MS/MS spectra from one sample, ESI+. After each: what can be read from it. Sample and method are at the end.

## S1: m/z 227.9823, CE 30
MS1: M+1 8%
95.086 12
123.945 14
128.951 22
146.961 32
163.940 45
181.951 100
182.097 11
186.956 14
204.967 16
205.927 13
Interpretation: Reads as inorganic or metal-containing ion. Estimated probability 0.80. tR 41 s.

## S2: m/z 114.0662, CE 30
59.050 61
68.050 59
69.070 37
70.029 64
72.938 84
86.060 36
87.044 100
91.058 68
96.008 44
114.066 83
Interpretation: Best ion formula, uncertain: C4H8N3O+. The call may need more than this one scan. The spectrum may be mixed. tR 44 s.

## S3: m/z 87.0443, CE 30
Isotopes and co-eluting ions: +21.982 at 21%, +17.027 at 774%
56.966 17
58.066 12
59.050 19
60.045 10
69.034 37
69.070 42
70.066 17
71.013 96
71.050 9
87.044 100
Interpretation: Neutral losses: H2O to 69.034, CO to 59.050. Small ions: 71.050 C4H7O+, 71.013 C3H3O2+, 69.034 C4H5O+. tR 44 s.

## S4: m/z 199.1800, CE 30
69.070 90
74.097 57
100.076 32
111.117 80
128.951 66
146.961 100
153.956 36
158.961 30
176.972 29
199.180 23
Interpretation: Best ion formula, uncertain: C11H23N2O+. Some main peaks are unassigned, so the spectrum may be mixed. The spectrum may be mixed. tR 44 s.

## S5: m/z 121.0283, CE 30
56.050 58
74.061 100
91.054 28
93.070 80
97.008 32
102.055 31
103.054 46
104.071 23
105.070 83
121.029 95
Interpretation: The ion is C7H5O2+. May be an in-source fragment. The spectrum may be mixed. tR 45 s.

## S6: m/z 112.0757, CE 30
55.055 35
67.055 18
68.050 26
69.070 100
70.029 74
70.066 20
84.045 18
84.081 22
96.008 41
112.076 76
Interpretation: Likely formula C6H9NO ([M+H]+, ion C6H10NO+). Estimated probability 0.85. The spectrum may be mixed. tR 46 s.
Peak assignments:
112.076 = precursor
84.081 = C5H10N+
84.045 = C4H6NO+
70.066 = C4H8N+
70.029 = C3H4NO+
69.070 = C5H9+
68.050 = C4H6N+
67.055 = C5H7+
55.055 = C4H7+

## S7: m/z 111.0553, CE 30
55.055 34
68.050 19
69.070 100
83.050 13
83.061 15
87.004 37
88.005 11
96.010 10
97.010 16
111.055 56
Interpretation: Best ion formula, uncertain: C5H7N2O+. The call may need more than this one scan. The spectrum may be mixed. tR 47 s.

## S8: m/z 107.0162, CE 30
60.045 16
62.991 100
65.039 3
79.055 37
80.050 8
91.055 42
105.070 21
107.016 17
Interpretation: Unassigned. The spectrum may be mixed. tR 48 s.

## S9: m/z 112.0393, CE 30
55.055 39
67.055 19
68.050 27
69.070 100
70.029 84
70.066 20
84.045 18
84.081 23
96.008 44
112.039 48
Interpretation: Likely formula C5H5NO2 ([M+H]+, ion C5H6NO2+). The spectrum may be mixed. tR 50 s.

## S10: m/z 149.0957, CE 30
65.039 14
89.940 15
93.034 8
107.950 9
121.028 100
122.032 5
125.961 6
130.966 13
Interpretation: Best ion formula, uncertain: C10H13O+. The spectrum may be mixed. tR 55 s.

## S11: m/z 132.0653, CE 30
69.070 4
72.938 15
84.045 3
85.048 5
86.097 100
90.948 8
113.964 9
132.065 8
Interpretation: The ion is C5H10NO3+. Some main peaks are unassigned, so the spectrum may be mixed. The spectrum may be mixed. tR 56 s.

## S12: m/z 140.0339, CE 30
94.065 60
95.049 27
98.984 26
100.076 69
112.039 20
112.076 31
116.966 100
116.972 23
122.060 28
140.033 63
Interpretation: Likely formula C6H5NO3 ([M+H]+, ion C6H6NO3+). Some main peaks are unassigned, so the spectrum may be mixed. The spectrum may be mixed. tR 56 s.

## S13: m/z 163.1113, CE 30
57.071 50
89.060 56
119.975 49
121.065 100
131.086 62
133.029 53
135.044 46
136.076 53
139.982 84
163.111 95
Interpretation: Likely formula C11H14O ([M+H]+, ion C11H15O+). The spectrum may be mixed. tR 60 s.

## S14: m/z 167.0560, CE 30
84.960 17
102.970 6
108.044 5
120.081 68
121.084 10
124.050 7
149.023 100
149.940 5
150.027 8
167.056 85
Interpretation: Likely formula C6H6N4O2 ([M+H]+, ion C6H7N4O2+). Estimated probability 0.75. The spectrum may be mixed. tR 62 s.
Peak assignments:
167.056 = precursor
124.050 = C5H6N3O+

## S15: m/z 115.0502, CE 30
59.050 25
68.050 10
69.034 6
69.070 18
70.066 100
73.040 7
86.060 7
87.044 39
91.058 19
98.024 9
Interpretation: Small ions: 98.024 C4H4NO2+, 87.044 C4H7O2+, 73.040 C2H5N2O+, 69.034 C4H5O+, 68.050 C4H6N+. The spectrum may be mixed. tR 62 s.

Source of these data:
Source: Mus musculus
Mass spectrometer: Thermo Q Exactive Orbitrap
Run details: treatment: unilateral ischemia-reperfusion (UIR); material: kidney; strain: C57BL/6; method: positive mode; time: day 21 after surgery; surgery: UIR
Dataset: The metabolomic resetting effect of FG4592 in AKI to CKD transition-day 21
